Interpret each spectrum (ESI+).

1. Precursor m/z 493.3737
57.071:8[C4H9+] 59.050:40[C3H7O+] 73.029:9[C3H5O2+] 87.045:10[C4H7O2+] 89.060:18[C4H9O2+] 95.086:10[C7H11+] 103.076:9[C5H11O2+] 184.073:11 225.185:19[C14H25O2+] 227.200:54[C14H27O2+] 228.204:9 241.180:24[C14H25O3+] 255.232:100[C16H31O2+] 256.235:20
Which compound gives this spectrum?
Best ion formula, uncertain: C26H53O8+. Another ion of the same compound would help confirm this. tR 30.1 min.

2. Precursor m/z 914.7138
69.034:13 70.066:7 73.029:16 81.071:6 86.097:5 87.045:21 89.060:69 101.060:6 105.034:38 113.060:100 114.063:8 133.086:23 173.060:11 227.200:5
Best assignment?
By mass alone: 89.060 C4H9O2+, 87.045 C4H7O2+, 86.097 C5H12N+, 81.071 C6H9+, 73.029 C3H5O2+, 70.066 C4H8N+. No confident formula. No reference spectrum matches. tR 30.0 min.

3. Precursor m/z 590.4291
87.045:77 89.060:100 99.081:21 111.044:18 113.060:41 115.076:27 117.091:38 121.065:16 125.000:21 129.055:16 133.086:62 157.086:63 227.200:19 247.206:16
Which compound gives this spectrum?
By mass alone: 89.060 C4H9O2+, 87.045 C4H7O2+. Ranked ion formulas (unconfirmed): C31H60NO9+ (score 0.14, explains 96%). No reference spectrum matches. tR 30.1 min.

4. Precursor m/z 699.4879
59.050:52[C3H7O+] 87.045:9[C4H7O2+] 89.060:27[C4H9O2+] 101.060:7[C5H9O2+] 103.076:22[C5H11O2+] 105.034:6[C7H5O+] 113.060:16[C6H9O2+] 133.086:9 149.023:7 227.200:100[C14H27O2+] 228.204:17 255.232:57[C16H31O2+] 256.235:7 309.203:10
Best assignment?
[M+H]+ of C35H70O13; a weak lead is CCCCCCCCCCCC(=O)OCCOCCOCCOCCOCCOCCOCCOCCOCCOCCOCCOC or something close to it. This scan alone may not settle the call. tR 29.9 min.
Chance of each structure for C35H70O13 [M+H]+: CCCCCCCCCCCC(=O)OCCOCCOCCOCCOCCOCCOCCOCCOCCOCCOCCOC 52%; other 48%

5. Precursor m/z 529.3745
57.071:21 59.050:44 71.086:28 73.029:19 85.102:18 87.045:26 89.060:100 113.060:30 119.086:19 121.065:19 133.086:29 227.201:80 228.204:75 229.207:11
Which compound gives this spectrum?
By mass alone: 89.060 C4H9O2+, 87.045 C4H7O2+, 85.102 C6H13+, 73.029 C3H5O2+, 71.086 C5H11+, 59.050 C3H7O+, 57.071 C4H9+. No confident formula. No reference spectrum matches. tR 29.9 min.

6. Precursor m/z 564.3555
57.071:18[C4H9+] 59.050:54[C3H7O+] 71.086:19[C5H11+] 73.029:12[C3H5O2+] 85.102:16[C6H13+] 87.045:28[C4H7O2+] 88.113:20 89.060:100[C4H9O2+] 113.060:19[C6H9O2+] 125.000:51[C2H6O4P+] 133.086:32 169.026:17[C4H10O5P+] 225.185:10[C14H25O2+] 227.201:22[C14H27O2+]
What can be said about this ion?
Likely formula C24H51O11P ([M+NH4]+, ion C24H55NO11P+). tR 29.9 min.
Chance of each structure for C24H51O11P [M+NH4]+: CCCCCCCCCCOCCOCCOCCOCCOCCOCCOCCOP(=O)(O)O (in silico) 17%; other 83%

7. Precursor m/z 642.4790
57.071:3 59.050:11[C3H7O+] 73.029:3 87.045:5[C4H7O2+] 89.060:26[C4H9O2+] 95.086:3 101.060:6[C5H9O2+] 103.076:3 113.060:5[C6H9O2+] 133.086:9 171.138:8[C10H19O2+] 227.200:11[C14H27O2+] 255.232:100[C16H31O2+] 256.235:18
Identity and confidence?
[M+NH4]+ of C32H64O11; a weak lead is CCCCCCCCCCCCCC(=O)OCCOCCOCCOCCOCCOCCOCCOCCOCCO or something close to it. Class: Fatty Acyls. tR 30.0 min.
Chance of each structure for C32H64O11 [M+NH4]+: CCCCCCCCCCCCCC(=O)OCCOCCOCCOCCOCCOCCOCCOCCOCCO 68%; other 32%

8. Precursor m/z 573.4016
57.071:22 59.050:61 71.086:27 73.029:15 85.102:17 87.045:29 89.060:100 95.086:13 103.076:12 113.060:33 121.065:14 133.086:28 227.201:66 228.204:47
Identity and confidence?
By mass alone: 89.060 C4H9O2+, 87.045 C4H7O2+, 85.102 C6H13+, 73.029 C3H5O2+, 71.086 C5H11+, 59.050 C3H7O+, 57.071 C4H9+. Ranked ion formulas (unconfirmed): C31H57O9+ (score 0.15, explains 90%). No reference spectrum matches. tR 29.9 min.

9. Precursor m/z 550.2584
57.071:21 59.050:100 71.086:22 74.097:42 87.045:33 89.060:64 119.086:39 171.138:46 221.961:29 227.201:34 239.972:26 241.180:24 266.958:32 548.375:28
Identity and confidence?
By mass alone: 89.060 C4H9O2+, 87.045 C4H7O2+, 74.097 C4H12N+, 71.086 C5H11+, 59.050 C3H7O+, 57.071 C4H9+. No confident formula. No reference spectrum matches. tR 30.0 min.

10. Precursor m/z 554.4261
59.050:7[C3H7O+] 71.086:2 74.097:2 89.060:14[C4H9O2+] 95.086:3 103.076:4[C5H11O2+] 133.086:5 171.138:2 225.185:4[C14H25O2+] 227.200:24[C14H27O2+] 228.204:4 241.180:5[C14H25O3+] 255.232:100[C16H31O2+] 256.235:19
Best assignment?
Best ion formula, uncertain: C28H60NO9+. tR 30.0 min.
Chance of each structure for C28H56O9 [M+NH4]+: CCCCCCCCCCCCCC(=O)OCCOCCOCCOCCOCCOCCOCCO 59%; other 41%

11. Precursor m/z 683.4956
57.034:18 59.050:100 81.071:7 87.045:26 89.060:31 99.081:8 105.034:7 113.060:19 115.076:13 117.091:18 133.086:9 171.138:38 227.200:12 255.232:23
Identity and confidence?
By mass alone: 89.060 C4H9O2+, 87.045 C4H7O2+, 81.071 C6H9+, 59.050 C3H7O+, 57.034 C3H5O+. No confident formula. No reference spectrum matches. tR 30.0 min.

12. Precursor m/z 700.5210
57.071:10[C4H9+] 59.050:55[C3H7O+] 73.029:9[C3H5O2+] 87.045:15[C4H7O2+] 89.060:44[C4H9O2+] 101.060:14[C5H9O2+] 103.076:28[C5H11O2+] 105.034:9[C7H5O+] 113.060:22[C6H9O2+] 133.086:15 227.200:95[C14H27O2+] 228.204:13 255.232:100[C16H31O2+] 256.235:17
What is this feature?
Best ion formula, uncertain: C35H74NO12+. tR 30.0 min.
Chance of each structure for C35H70O12 [M+NH4]+: CCCCCCCCCCCCCC(=O)OCCOCCOCCOCCOCCOCCOCCOCCOCCOCCOC 29%; other 71%

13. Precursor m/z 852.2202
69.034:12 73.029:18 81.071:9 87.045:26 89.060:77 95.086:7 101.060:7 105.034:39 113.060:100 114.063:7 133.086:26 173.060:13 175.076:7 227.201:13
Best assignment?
By mass alone: 89.060 C4H9O2+, 87.045 C4H7O2+, 81.071 C6H9+, 73.029 C3H5O2+. No confident formula. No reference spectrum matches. tR 29.9 min.

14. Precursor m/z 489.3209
57.034:15[C3H5O+] 57.071:12[C4H9+] 59.050:100[C3H7O+] 71.086:8[C5H11+] 73.029:15[C3H5O2+] 87.045:29[C4H7O2+] 89.060:34 99.081:9[C6H11O+] 103.076:11[C5H11O2+] 116.144:15 117.091:10[C6H13O2+] 133.086:10 227.201:10[C14H27O2+] 487.323:44
Which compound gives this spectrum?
Best ion formula, uncertain: C29H45O6+. This spectrum alone may not be enough to confirm it. tR 29.9 min.
Chance of each structure for C29H44O6 [M+H]+: CC1(C)CCC2(C(=O)O)CCC3=C(CCC4C3(C)CCC3C4(C)CC(O)C(O)C3(C)C(=O)O)C2C1 16%; other 84%

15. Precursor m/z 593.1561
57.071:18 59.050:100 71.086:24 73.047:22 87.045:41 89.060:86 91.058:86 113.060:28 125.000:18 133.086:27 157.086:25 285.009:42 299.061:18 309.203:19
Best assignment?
Reads as siloxane background ion. This scan alone may not settle the call. tR 30.0 min.

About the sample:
Organism: Theonella swinhoei
Mass spectrometer: Q Exactive
Strain: yellow chemotype
Title: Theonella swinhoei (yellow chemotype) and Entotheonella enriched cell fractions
